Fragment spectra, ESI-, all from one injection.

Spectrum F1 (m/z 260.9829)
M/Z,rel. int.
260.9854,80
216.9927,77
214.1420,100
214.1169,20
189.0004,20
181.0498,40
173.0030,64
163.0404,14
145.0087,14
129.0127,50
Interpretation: Neutral losses: CO2 to 216.9927. It comes off at 134 s. CE 40.

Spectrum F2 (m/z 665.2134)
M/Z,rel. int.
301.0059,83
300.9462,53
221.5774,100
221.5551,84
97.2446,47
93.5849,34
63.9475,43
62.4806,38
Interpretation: Tentative composition C24H41O21-. This scan alone may not settle the call. Some main peaks are unassigned, so the spectrum may be mixed. It comes off at 134 s. CE 40.

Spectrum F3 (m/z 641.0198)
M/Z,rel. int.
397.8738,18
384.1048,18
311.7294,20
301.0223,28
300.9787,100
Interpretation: Likely inorganic or metal-containing ion. (p = 0.65). It comes off at 135 s. CE 40.

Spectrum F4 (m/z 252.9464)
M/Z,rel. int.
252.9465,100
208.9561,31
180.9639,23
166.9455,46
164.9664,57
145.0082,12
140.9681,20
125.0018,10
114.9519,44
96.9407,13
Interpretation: Likely inorganic or metal-containing ion. (p = 0.80). It comes off at 135 s. CE 40.

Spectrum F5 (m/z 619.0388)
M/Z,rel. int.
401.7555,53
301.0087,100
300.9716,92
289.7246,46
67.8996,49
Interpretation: Likely inorganic or metal-containing ion. (p = 0.65). It comes off at 135 s. CE 40.

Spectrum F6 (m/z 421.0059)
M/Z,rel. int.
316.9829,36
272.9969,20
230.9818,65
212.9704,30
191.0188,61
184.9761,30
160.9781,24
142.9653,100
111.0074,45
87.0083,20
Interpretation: No confident match or formula. The spectrum may be mixed. It comes off at 135 s. CE 40.

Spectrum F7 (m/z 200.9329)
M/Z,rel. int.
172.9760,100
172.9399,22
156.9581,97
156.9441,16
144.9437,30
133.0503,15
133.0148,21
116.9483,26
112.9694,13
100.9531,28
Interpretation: Likely inorganic or metal-containing ion. (p = 0.80) The spectrum may be mixed. It comes off at 136 s. CE 40.

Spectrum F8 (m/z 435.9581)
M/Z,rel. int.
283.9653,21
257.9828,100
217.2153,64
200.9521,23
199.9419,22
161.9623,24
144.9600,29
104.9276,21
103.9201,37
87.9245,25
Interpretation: Likely inorganic or metal-containing ion. (p = 0.80). It comes off at 136 s. CE 40.

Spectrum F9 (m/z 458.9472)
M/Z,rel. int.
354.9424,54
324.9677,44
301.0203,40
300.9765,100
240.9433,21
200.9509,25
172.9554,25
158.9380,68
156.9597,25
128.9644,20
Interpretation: Likely inorganic or metal-containing ion. (p = 0.65). It comes off at 136 s. CE 40.

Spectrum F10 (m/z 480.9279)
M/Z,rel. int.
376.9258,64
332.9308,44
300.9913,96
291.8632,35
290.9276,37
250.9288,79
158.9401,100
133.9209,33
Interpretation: Likely inorganic or metal-containing ion. (p = 0.65). It comes off at 136 s. CE 40.

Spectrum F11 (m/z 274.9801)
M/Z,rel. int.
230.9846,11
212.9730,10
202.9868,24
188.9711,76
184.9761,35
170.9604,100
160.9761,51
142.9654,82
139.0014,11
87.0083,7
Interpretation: Likely inorganic or metal-containing ion. (p = 0.65) The spectrum may be mixed. It comes off at 136 s. CE 40.

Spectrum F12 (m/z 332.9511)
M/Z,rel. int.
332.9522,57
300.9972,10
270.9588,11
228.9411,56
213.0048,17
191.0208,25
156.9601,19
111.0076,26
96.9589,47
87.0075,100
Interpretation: Unassigned. It comes off at 137 s. CE 40.

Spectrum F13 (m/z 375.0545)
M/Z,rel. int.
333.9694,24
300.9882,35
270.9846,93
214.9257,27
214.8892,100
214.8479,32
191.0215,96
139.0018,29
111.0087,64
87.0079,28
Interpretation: No annotation. The spectrum may be mixed. It comes off at 138 s. CE 40.

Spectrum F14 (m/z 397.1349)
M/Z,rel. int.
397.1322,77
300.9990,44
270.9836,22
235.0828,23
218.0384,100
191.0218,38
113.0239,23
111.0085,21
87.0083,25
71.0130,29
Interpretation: Tentative composition C15H25O12-. It comes off at 138 s. CE 40.

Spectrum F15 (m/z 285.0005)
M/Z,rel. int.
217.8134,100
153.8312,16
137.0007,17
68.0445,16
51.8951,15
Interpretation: Likely inorganic or metal-containing ion. (p = 0.65). It comes off at 139 s. CE 40.

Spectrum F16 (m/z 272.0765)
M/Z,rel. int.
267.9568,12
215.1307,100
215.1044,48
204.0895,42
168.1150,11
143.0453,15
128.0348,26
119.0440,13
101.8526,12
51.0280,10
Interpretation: Unassigned. The spectrum may be mixed. It comes off at 139 s. CE 40.

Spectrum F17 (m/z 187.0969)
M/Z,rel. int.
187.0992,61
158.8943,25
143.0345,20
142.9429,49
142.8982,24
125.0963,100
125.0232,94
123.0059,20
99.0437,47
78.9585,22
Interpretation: No confident match or formula. The spectrum may be mixed. It comes off at 142 s. CE 40.

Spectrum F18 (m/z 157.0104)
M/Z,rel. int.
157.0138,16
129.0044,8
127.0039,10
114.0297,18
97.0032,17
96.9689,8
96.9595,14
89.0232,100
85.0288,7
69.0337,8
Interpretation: No confident match or formula. The spectrum may be mixed. It comes off at 156 s. CE 40.

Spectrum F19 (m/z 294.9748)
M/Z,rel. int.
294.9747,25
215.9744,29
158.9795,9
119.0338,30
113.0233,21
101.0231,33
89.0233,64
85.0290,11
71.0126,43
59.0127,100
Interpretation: Unassigned. The spectrum may be mixed. It comes off at 168 s. CE 40.

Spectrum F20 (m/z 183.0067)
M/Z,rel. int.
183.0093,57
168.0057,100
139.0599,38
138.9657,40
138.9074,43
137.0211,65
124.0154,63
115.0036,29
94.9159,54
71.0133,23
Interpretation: Unassigned. The spectrum may be mixed. It comes off at 177 s. CE 40.

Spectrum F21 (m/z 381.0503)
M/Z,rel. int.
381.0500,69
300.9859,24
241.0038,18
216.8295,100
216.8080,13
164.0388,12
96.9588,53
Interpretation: Likely inorganic or metal-containing ion. This scan alone may not settle the call. (p = 0.78). It comes off at 177 s. CE 40.

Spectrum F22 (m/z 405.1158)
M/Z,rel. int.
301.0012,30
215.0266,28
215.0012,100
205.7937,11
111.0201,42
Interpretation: Tentative formulas, best first: C19H22ClN4O2S- (71% of fragment height). It comes off at 180 s. CE 40.

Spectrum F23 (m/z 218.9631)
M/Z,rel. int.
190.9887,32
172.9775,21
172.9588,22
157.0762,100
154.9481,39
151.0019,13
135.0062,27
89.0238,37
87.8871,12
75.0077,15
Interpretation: Not annotated. The spectrum may be mixed. It comes off at 189 s. CE 40.

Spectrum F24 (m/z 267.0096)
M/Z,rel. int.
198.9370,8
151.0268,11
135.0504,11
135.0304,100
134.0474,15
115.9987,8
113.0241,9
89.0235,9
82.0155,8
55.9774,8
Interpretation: No annotation. The spectrum may be mixed. It comes off at 197 s. CE 40.

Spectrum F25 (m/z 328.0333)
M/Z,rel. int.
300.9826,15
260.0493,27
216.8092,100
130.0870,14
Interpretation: Likely inorganic or metal-containing ion. (p = 0.65). It comes off at 202 s. CE 40.

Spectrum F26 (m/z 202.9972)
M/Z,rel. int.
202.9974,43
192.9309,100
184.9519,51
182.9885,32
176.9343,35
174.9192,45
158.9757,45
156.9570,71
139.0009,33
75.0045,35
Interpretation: Likely inorganic or metal-containing ion. (p = 0.80) The spectrum may be mixed. It comes off at 203 s. CE 40.

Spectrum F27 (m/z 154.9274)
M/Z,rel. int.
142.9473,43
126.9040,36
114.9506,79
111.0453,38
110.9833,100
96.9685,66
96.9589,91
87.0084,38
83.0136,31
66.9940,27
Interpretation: No annotation. The spectrum may be mixed. It comes off at 203 s. CE 40.

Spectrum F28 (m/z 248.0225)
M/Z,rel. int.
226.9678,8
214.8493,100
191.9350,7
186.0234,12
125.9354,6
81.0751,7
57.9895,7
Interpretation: Likely inorganic or metal-containing ion. (p = 0.65). It comes off at 217 s. CE 40.

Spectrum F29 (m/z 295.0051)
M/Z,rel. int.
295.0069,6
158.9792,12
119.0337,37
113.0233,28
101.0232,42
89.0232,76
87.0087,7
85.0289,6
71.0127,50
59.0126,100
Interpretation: No confident match or formula. The spectrum may be mixed. It comes off at 226 s. CE 40.

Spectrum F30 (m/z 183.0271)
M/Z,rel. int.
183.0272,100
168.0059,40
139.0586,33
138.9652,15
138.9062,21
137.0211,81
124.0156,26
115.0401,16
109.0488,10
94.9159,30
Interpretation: Neutral losses: CH2O2 to 137.0211. The spectrum may be mixed. It comes off at 227 s. CE 40.

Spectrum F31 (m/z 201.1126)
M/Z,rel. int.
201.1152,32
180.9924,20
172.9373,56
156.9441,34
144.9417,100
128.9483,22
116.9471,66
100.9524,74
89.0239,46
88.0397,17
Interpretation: Unassigned. The spectrum may be mixed. It comes off at 228 s. CE 40.

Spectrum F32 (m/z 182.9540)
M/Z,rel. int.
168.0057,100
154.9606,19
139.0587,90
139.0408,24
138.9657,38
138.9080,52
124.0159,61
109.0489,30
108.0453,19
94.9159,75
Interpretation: No confident match or formula. The spectrum may be mixed. It comes off at 234 s. CE 40.

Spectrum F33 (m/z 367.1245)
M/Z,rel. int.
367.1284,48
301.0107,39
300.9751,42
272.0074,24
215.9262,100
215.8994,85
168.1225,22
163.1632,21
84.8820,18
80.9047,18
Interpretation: Tentative composition C14H23O11-. This scan alone may not settle the call. Some main peaks are unassigned, so the spectrum may be mixed. It comes off at 237 s. CE 40.

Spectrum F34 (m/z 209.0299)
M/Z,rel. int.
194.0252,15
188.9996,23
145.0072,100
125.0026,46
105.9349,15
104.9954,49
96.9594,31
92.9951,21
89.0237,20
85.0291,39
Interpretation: No confident match or formula. The spectrum may be mixed. It comes off at 248 s. CE 40.

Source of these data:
Source: Triticum aestivum
Acquired on: Thermo Q Exactive HF-X Orbitrap
Study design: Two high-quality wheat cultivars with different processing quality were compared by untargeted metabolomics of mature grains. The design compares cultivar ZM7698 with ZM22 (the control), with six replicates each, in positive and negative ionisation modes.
Material: grain
Strain: Zhoumai 22
Method: negative polarity, C18
Extract: 80% methanol
Run details: chromatography: Reversed phase; Thermo Hypersil GOLD C18 (100 x 2.1mm, 1.9um)
Data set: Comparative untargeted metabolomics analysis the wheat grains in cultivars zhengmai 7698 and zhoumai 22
